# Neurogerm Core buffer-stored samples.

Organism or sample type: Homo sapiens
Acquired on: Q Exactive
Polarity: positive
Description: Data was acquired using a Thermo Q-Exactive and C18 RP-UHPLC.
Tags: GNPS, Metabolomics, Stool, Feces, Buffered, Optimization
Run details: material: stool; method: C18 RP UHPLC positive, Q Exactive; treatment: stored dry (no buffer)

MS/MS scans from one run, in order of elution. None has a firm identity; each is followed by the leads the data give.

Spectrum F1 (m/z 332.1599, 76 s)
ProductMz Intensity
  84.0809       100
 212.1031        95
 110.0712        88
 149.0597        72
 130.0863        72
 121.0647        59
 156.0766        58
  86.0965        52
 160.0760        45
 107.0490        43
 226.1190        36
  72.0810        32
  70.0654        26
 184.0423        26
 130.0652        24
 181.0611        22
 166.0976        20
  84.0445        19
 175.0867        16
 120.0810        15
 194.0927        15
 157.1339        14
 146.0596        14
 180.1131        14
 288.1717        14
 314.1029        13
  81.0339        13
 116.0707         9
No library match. Ranked ion formulas (unconfirmed): C17H22N3O4+, score 0.74. Top candidate: [M+H]+ of C17H21N3O4. Fragments with one fitting formula: 130.0863 C6H12NO2+, 110.0712 C5H8N3+, 84.0809 C5H10N+. Commonly read as 110.0712 (histidine immonium), 84.0809 (lysine or pipecolate immonium), though other structures fit.

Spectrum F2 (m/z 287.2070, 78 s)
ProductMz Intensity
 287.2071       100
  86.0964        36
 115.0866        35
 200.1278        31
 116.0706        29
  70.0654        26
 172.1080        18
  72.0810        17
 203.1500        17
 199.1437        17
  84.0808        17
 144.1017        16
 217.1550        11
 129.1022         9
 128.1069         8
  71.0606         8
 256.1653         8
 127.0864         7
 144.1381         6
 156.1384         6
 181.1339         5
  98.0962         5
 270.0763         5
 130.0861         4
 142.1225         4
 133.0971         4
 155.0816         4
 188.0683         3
Likely formula C13H26N4O3 ([M+H]+, ion C13H27N4O3+). Likely class: Carboxylic acids and derivatives.
Structure candidates for C13H26N4O3 [M+H]+, most likely first: 10% CCCCC(=O)NC(CCCNC(=NC)NC)C(=O)O (in silico) | 90% other

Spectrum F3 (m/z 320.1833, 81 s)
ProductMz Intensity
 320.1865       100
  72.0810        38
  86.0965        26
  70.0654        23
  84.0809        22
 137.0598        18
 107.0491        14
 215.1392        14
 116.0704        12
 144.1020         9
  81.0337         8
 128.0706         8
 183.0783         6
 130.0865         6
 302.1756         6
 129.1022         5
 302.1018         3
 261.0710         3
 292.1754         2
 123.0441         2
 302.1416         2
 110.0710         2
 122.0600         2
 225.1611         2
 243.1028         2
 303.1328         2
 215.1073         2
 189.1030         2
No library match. Ranked ion formulas (unconfirmed): C14H22N7O2+, score 0.19. Fragments with one fitting formula: 86.0965 C5H12N+, 72.0810 C4H10N+, 70.0654 C4H8N+. Commonly read as 86.0965 (leucine or isoleucine immonium), 70.0654 (proline immonium), though other structures fit.

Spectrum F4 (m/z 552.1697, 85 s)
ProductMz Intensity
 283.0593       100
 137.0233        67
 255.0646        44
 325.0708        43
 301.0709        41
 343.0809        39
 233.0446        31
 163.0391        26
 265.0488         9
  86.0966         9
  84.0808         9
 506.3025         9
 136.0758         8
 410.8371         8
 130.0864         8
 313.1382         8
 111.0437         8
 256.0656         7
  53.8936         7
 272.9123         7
Likely formula C25H26O13 ([M+NH4]+, ion C25H30NO13+).

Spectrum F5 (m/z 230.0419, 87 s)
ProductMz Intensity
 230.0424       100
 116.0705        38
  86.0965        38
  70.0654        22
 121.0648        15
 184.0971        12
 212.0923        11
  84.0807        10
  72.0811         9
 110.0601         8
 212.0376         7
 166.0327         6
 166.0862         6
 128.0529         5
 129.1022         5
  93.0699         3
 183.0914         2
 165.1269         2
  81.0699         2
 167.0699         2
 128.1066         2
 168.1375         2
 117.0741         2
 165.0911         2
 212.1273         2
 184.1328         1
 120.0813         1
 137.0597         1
Composition C10H9NNaO4+; not identified further. Another ion of the same compound would help confirm this.

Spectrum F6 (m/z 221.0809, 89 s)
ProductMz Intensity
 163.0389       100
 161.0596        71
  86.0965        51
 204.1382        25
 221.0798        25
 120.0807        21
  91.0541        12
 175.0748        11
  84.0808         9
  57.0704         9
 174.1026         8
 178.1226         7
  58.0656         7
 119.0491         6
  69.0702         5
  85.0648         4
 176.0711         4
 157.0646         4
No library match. Formula: undetermined. Neutral losses: CH2O2 to 175.0748, C2H4O2 to 161.0596. Fragments with one fitting formula: 91.0541 C7H7+, 86.0965 C5H12N+, 84.0808 C5H10N+. Commonly read as 86.0965 (leucine or isoleucine immonium), though other structures fit.

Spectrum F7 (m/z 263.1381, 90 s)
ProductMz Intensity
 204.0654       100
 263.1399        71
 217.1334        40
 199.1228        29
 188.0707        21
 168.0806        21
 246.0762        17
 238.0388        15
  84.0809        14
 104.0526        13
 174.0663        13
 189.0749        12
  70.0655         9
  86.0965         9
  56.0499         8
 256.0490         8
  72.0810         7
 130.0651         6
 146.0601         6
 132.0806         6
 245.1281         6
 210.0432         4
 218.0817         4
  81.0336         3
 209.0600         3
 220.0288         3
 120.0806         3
[M+H]+ of C14H18N2O3; a weak lead is CCCNC(Cc1c[nH]c2ccc(O)cc12)C(=O)O or something close to it.
Structure candidates for C14H18N2O3 [M+H]+, most likely first: 9% CCCNC(Cc1c[nH]c2ccc(O)cc12)C(=O)O | 7% CC(CO)NC(Cc1c[nH]c2ccccc12)C(=O)O | 7% 2-(2-hydroxypropylamino)-3-(1H-indol-3-yl)propanoic acid, CC(O)CNC(Cc1c[nH]c2ccccc12)C(=O)O | 77% other

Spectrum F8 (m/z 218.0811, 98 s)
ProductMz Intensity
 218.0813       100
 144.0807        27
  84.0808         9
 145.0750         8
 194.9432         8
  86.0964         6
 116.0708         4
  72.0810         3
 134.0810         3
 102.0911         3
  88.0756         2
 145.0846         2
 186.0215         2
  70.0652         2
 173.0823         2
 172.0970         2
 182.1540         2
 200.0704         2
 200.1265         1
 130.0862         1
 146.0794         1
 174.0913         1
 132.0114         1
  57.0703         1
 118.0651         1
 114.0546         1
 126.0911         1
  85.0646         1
Tentative composition C12H12NO3+.
